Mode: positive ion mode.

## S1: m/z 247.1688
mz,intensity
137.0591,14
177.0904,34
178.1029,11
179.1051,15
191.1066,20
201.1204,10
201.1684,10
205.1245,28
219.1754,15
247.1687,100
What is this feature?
The ion is C16H23O2+. RT 4.3 min.

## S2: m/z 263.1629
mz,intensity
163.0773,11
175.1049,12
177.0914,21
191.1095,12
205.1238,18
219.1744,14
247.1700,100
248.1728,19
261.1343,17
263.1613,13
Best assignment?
Ion formula probably C16H23O3+. RT 4.3 min.

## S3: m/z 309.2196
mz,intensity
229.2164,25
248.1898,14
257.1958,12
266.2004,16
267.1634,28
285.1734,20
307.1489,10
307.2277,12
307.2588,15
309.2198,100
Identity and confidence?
The ion is C20H30NaO+. This ion alone may not settle the call. Some main peaks are unassigned, so the spectrum may be mixed. RT 7.6 min.

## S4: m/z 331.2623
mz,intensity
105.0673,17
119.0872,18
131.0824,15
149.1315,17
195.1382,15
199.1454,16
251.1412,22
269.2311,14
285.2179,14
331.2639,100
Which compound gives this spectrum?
Ion formula probably C22H35O2+. RT 8.4 min.

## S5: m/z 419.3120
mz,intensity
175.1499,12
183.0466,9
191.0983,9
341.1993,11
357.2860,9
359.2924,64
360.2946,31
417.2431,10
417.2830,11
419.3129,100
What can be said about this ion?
Ion formula probably C24H44NaO4+. RT 9.9 min.

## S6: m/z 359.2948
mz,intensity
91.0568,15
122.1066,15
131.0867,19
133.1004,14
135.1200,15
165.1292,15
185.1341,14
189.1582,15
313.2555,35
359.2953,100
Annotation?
Ion formula probably C24H39O2+. RT 10.1 min.

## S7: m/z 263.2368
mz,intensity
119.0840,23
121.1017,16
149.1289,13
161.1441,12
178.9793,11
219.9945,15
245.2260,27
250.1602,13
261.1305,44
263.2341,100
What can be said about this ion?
Ion formula probably C18H31O+. RT 10.2 min.

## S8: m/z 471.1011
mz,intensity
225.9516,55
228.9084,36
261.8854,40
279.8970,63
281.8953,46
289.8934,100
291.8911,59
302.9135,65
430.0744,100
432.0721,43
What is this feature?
Likely inorganic or metal-containing ion. Confidence 0.80. RT 10.7 min.

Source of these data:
Sample origin: Cyanobacteria
Mass spectrometer: maXis
Preparation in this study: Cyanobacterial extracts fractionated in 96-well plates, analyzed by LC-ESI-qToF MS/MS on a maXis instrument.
This injection: method: LC-ESI-qToF MS/MS, maXis
Title: Cyanobacteria
